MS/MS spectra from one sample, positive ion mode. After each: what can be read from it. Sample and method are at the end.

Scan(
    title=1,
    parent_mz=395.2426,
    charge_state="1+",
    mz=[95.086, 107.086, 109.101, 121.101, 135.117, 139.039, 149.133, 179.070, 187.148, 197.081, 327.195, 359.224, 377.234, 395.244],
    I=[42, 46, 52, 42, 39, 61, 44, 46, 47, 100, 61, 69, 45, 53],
    assignment=["C7H11+", "C8H11+", "C8H13+", "", "C10H15+", "C7H7O3+", "C11H17+", "C10H11O3+", "C14H19+", "C10H13O4+", "C21H27O3+ loss of CH8O3", "", "", "C22H35O6+ (precursor)"]
)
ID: Likely formula C22H34O6 ([M+H]+, ion C22H35O6+). (p = 0.80). Retention 4.2 min.

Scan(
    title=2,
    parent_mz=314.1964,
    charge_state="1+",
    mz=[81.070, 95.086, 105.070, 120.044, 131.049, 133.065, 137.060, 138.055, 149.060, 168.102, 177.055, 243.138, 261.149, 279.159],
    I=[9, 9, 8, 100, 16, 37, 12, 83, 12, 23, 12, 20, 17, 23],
    assignment=["C6H9+", "C7H11+", "C8H9+", "C7H6NO+", "C9H7O+", "C9H9O+", "C8H9O2+", "C7H8NO2+", "C9H9O2+", "C9H14NO2+", "", "C16H19O2+ loss of H9NO3", "C16H21O3+ loss of 2 H2O + NH3", "C16H23O4+ loss of H2O + NH3"]
)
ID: Ion formula probably C16H28NO5+. (p = 0.86). Retention 4.2 min.

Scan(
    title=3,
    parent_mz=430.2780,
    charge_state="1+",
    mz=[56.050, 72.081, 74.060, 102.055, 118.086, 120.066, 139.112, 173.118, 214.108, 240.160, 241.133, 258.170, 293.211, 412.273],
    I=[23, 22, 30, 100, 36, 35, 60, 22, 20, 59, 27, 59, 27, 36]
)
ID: By mass alone: 173.118 C9H17O3+, 139.112 C9H15O+, 120.066 C4H10NO3+, 118.086 C5H12NO2+, 102.055 C4H8NO2+, 74.060 C3H8NO+, 72.081 C4H10N+, 56.050 C3H6N+. No confident formula. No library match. Retention 4.2 min.

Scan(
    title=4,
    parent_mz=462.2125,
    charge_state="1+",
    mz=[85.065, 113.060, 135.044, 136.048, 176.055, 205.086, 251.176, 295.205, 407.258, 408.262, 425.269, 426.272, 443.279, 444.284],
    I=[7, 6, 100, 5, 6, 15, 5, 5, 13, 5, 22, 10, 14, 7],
    assignment=["C5H9O+", "C6H9O2+", "C8H7O2+", "", "C6H10NO5+", "C12H13O3+", "", "C21H27O+", "", "", "", "", "", ""]
)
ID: Ion formula probably C24H32NO8+. (p = 0.68). Retention 4.2 min.

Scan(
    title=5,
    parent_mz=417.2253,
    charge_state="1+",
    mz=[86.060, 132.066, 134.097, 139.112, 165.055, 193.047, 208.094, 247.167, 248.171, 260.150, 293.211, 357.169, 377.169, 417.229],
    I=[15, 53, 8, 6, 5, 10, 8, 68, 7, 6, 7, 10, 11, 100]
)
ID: By mass alone: 139.112 C9H15O+, 134.097 C9H12N+, 132.066 C5H10NO3+, 86.060 C4H8NO+. No confident formula. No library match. Retention 4.2 min.

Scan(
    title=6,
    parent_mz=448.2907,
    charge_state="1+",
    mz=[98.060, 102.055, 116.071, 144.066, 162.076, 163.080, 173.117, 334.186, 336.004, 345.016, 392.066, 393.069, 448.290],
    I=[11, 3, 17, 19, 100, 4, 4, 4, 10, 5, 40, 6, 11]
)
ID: By mass alone: 162.076 C6H12NO4+, 144.066 C6H10NO3+, 116.071 C5H10NO2+, 98.060 C5H8NO+. No confident formula. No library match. Retention 4.2 min.

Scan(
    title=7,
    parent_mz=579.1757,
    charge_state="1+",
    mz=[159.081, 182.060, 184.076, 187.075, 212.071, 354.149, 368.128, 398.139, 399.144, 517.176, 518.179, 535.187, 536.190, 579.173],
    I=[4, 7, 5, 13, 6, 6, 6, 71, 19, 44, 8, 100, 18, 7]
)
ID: Mass differences fit CO2 to 535.187. Ranked ion formulas (unconfirmed): C33H27N2O8+, score 0.08. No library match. Retention 4.2 min.

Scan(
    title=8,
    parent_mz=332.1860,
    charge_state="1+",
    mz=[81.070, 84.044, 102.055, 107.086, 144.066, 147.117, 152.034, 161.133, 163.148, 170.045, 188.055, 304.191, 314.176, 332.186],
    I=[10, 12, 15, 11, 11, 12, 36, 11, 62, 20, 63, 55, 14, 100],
    assignment=["C6H9+", "C4H6NO+", "C4H8NO2+", "C8H11+", "C6H10NO3+", "C11H15+", "C7H6NO3+", "C12H17+", "C12H19+", "C7H8NO4+", "", "C18H26NO3+ loss of CO", "C19H24NO3+ loss of H2O", "C19H26NO4+ (precursor)"]
)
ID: Ion formula C19H26NO4+; adduct and structure open. (p = 1.00). Retention 4.2 min.

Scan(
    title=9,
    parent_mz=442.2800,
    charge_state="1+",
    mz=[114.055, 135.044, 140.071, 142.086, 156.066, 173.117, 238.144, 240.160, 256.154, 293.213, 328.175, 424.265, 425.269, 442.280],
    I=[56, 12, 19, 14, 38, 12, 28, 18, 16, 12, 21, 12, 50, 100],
    assignment=["C5H8NO2+", "C8H7O2+", "C7H10NO2+", "C7H12NO2+", "C7H10NO3+", "C9H17O3+", "C13H20NO3+", "C13H22NO3+", "C13H22NO4+", "C21H27N+•", "C16H26NO6+", "", "", "C23H40NO7+ (precursor)"]
)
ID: Ion formula probably C23H40NO7+. (p = 0.77). Retention 4.2 min.

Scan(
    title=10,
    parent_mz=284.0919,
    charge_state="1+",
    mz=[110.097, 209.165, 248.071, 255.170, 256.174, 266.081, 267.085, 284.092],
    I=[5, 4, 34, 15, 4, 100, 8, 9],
    assignment=["", "", "C16H10NO2+ loss of 2 H2O", "", "", "C16H12NO3+ loss of H2O", "", "C16H14NO4+ (precursor)"]
)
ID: Likely formula C16H13NO4 ([M+H]+, ion C16H14NO4+). (p = 0.86). Retention 4.2 min.

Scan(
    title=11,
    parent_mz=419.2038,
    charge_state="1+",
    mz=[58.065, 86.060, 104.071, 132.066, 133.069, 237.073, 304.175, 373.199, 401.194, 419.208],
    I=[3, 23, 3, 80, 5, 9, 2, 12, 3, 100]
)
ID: Mass differences fit CH2O2 to 373.199. By mass alone: 132.066 C5H10NO3+, 86.060 C4H8NO+. No confident formula. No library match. Retention 4.2 min.

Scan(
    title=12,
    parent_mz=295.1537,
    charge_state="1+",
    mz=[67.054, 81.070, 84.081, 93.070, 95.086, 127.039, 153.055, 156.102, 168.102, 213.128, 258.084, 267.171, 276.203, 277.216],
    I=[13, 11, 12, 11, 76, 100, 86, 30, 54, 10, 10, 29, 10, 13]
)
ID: By mass alone: 156.102 C8H14NO2+, 153.055 C8H9O3+, 127.039 C6H7O3+, 95.086 C7H11+, 93.070 C7H9+, 84.081 C5H10N+, 81.070 C6H9+, 67.054 C5H7+. No confident formula. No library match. Retention 4.2 min.

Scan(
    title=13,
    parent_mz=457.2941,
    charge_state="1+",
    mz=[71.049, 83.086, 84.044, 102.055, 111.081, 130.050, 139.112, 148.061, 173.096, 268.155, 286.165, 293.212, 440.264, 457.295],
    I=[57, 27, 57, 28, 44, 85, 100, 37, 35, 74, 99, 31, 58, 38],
    assignment=["C4H7O+", "C6H11+", "", "", "C7H11O+", "", "C9H15O+", "", "C12H13O+", "", "", "C18H29O3+", "", "C28H41O5+ (precursor)"]
)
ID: Ion formula C28H41O5+; adduct and structure open. This scan alone may not settle the call. (p = 0.92). Retention 4.2 min.

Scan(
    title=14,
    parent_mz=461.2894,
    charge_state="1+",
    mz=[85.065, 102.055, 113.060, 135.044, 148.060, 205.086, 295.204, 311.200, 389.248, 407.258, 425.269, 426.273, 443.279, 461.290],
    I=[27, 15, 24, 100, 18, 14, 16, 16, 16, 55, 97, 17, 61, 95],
    assignment=["C5H9O+", "", "C6H9O2+", "C8H7O2+", "", "C12H13O3+", "", "C21H27O2+", "C27H33O2+ loss of H8O4", "C27H35O3+ loss of 3 H2O", "C27H37O4+ loss of 2 H2O", "", "C27H39O5+ loss of H2O", "C27H41O6+ (precursor)"]
)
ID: Likely formula C27H40O6 ([M+H]+, ion C27H41O6+). (p = 0.73). Retention 4.2 min.

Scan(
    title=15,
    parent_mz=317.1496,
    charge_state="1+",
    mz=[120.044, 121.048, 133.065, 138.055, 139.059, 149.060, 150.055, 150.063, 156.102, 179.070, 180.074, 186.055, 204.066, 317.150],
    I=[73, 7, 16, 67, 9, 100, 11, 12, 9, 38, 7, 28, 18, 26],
    assignment=["C7H6NO+", "", "C9H9O+", "C7H8NO2+", "", "C9H9O2+", "C8H8NO2+", "", "C8H14NO2+", "C10H11O3+", "", "C11H8NO2+", "C11H10NO3+", "C17H21N2O4+ (precursor)"]
)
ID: Likely formula C17H20N2O4 ([M+H]+, ion C17H21N2O4+). This scan alone may not settle the call. (p = 0.77). Retention 4.2 min.

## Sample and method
Organism: Alternaria
MS platform: Q Exactive
Method: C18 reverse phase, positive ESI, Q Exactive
Extract: ethyl acetate
Material: fungal culture extract
Time: 3 weeks
Dataset: Chemical and Genetic Fungal Diversity
Tags: LCMS, ALTERNARIA
